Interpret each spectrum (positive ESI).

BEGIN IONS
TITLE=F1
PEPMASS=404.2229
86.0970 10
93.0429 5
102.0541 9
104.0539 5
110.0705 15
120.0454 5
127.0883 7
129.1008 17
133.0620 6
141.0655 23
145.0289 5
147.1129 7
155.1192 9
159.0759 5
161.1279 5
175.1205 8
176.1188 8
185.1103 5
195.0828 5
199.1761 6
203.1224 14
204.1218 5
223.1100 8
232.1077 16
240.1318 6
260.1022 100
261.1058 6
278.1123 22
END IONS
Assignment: Fragments with one fitting formula: 159.0759 C6H11N2O3+, 102.0541 C4H8NO2+, 86.0970 C5H12N+. No confident formula. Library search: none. It comes off at 248 s.

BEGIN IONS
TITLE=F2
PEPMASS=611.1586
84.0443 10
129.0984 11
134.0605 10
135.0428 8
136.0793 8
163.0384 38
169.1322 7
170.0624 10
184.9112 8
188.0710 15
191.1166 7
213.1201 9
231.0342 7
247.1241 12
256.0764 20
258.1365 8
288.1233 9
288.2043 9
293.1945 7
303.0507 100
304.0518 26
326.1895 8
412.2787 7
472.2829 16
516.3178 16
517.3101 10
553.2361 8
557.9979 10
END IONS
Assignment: Tentative composition C27H31O16+. Likely class: Flavonoids. Estimated probability 0.85. It comes off at 256 s.
Peak assignments: 135.0428 = C8H7O2+ | 163.0384 = C9H7O3+ | 231.0342 = C5H11O10+ | 303.0507 = C15H11O7+

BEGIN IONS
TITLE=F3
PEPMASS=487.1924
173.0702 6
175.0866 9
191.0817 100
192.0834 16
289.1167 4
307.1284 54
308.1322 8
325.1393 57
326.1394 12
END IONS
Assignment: C21H31N2O11+; most likely C21H30N2O11 as [M+H]+. No structure assigned. Estimated probability 0.84. It comes off at 270 s.
Peak assignments: 173.0702 = C10H9N2O+ | 175.0866 = C10H11N2O+ | 191.0817 = C10H11N2O2+ | 289.1167 = C15H17N2O4+ | 307.1284 = C15H19N2O5+ | 325.1393 = C15H21N2O6+ | 326.1394 = C19H20NO4+

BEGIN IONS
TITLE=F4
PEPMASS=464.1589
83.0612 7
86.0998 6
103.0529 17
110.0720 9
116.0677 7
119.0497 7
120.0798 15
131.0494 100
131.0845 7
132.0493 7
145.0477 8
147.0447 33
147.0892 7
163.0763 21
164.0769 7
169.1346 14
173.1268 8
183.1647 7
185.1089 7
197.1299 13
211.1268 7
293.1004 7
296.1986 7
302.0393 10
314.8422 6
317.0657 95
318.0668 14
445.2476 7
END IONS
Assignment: Fragments with one fitting formula: 169.1346 C9H17N2O+, 83.0612 C4H7N2+. No confident formula. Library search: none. It comes off at 307 s.

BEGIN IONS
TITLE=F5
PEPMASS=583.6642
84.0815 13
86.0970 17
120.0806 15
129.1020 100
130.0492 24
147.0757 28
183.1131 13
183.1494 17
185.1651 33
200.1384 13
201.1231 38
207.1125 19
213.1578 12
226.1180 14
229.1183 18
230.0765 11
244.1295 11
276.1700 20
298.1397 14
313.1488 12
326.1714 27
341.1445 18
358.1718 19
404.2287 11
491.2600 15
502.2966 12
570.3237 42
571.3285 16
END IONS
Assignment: Fragments with one fitting formula: 147.0757 C5H11N2O3+, 120.0806 C8H10N+, 86.0970 C5H12N+, 84.0815 C5H10N+. Often a marker: 86.0970 (leucine or isoleucine immonium); isomers are possible. No confident formula. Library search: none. It comes off at 317 s.

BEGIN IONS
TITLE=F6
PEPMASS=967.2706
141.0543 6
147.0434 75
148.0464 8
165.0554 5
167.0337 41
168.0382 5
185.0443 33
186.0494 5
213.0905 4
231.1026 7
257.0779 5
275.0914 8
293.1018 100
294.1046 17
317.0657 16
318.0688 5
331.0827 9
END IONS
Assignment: Tentative composition C43H51O25+. The call may need more than this one scan. Estimated probability 0.53. It comes off at 317 s.
Peak assignments: 141.0543 = C7H9O3+ | 147.0434 = C9H7O2+ | 165.0554 = C9H9O3+ | 167.0337 = C8H7O4+ | 185.0443 = C8H9O5+ | 213.0905 = C14H13O2+ | 231.1026 = C14H15O3+ | 275.0914 = C15H15O5+ | 293.1018 = C15H17O6+ | 317.0657 = C16H13O7+ | 331.0827 = C17H15O7+

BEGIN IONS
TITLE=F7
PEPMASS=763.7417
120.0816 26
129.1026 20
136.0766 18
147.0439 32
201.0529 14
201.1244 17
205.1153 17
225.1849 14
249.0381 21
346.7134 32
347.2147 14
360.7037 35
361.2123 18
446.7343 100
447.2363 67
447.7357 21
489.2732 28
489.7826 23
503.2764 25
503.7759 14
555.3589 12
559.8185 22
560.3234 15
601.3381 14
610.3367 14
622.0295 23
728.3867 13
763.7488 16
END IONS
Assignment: Fragments with one fitting formula: 136.0766 C8H10NO+, 120.0816 C8H10N+. Often a marker: 136.0766 (tyrosine immonium), 120.0816 (phenylalanine immonium); isomers are possible. No confident formula. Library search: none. It comes off at 319 s.

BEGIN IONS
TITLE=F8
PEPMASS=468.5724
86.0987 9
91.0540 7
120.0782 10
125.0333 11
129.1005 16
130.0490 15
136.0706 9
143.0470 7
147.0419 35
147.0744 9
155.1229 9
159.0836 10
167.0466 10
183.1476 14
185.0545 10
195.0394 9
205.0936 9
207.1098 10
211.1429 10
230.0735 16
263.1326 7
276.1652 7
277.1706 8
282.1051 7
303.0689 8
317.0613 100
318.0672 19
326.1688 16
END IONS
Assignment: Fragments with one fitting formula: 91.0540 C7H7+. No confident formula. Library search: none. It comes off at 322 s.

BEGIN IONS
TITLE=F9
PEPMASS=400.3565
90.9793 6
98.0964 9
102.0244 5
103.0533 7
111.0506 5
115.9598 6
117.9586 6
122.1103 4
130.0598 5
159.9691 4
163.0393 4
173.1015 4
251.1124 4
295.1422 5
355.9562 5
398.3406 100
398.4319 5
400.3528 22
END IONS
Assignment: Tentative composition C27H46NO+. It comes off at 342 s.

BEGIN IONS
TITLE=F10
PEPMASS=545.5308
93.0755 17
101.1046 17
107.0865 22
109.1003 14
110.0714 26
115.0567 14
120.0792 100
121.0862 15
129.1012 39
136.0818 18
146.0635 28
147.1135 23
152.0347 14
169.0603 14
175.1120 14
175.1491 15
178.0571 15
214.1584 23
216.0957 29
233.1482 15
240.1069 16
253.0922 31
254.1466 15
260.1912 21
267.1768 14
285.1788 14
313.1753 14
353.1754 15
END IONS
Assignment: Fragments with one fitting formula: 121.0862 C5H13O3+, 107.0865 C8H11+. No confident formula. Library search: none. It comes off at 347 s.

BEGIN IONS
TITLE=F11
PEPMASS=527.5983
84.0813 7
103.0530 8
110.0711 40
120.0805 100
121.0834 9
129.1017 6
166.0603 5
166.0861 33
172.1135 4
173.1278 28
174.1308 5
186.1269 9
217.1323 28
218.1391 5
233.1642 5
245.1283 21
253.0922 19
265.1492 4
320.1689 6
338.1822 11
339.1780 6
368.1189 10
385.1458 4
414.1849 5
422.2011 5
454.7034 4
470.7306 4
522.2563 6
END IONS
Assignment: Fragments with one fitting formula: 120.0805 C8H10N+, 84.0813 C5H10N+. Often a marker: 120.0805 (phenylalanine immonium); isomers are possible. No confident formula. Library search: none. It comes off at 358 s.

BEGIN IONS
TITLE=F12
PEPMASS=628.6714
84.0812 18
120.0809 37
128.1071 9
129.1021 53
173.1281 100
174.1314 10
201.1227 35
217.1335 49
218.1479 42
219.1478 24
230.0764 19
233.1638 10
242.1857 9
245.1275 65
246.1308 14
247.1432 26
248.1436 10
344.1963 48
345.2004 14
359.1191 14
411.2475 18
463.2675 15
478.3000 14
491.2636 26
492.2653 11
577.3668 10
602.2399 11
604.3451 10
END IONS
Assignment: Fragments with one fitting formula: 120.0809 C8H10N+, 84.0812 C5H10N+. Often a marker: 120.0809 (phenylalanine immonium), 84.0812 (lysine or pipecolate immonium); isomers are possible. No confident formula. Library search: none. It comes off at 360 s.

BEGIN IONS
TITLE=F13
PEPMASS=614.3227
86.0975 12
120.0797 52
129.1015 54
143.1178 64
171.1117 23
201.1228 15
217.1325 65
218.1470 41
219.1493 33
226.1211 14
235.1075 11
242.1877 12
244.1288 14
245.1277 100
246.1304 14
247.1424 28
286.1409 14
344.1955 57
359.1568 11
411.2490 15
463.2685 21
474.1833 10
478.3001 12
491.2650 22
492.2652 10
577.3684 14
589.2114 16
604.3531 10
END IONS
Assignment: Fragments with one fitting formula: 86.0975 C5H12N+. No confident formula. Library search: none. It comes off at 362 s.

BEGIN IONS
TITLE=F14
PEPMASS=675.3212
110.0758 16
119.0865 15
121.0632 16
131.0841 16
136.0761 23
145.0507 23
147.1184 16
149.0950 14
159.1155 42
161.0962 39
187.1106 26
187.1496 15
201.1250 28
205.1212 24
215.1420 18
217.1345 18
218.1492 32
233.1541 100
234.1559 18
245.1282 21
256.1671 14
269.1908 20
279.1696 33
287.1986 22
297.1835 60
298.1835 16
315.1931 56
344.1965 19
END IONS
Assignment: Tentative composition C32H51O15+. Estimated probability 0.63. It comes off at 367 s.
Peak assignments: 119.0865 = C9H11+ | 145.0507 = C6H9O4+ | 149.0950 = C10H13O+ | 159.1155 = C12H15+ | 161.0962 = C11H13O+ | 187.1106 = C13H15O+ | 205.1212 = C13H17O2+ | 215.1420 = C15H19O+ | 233.1541 = C15H21O2+ | 269.1908 = C19H25O+ | 287.1986 = C19H27O2+ | 297.1835 = C20H25O2+ | 315.1931 = C20H27O3+ | 344.1965 = C21H28O4+•

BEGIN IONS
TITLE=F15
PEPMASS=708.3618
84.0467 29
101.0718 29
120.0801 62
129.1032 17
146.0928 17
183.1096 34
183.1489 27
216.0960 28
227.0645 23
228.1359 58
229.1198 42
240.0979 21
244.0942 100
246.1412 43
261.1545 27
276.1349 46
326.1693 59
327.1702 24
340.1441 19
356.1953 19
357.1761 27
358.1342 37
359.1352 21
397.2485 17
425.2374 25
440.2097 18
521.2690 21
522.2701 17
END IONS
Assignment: Fragments with one fitting formula: 101.0718 C4H9N2O+. No confident formula. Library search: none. It comes off at 384 s.

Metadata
Sample origin: Solanum tuberosum
Mass spectrometer: maXis Impact
Study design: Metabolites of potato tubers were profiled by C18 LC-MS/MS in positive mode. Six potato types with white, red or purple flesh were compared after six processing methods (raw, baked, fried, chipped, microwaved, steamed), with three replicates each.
Method: C18 reversed-phase, positive polarity, maXis Impact
Treatment: Microwaved
Strain: All Blue
Material: potato tuber
Flesh color: Purple
Project: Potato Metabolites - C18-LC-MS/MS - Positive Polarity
Keywords: Potato metabolites
Accession: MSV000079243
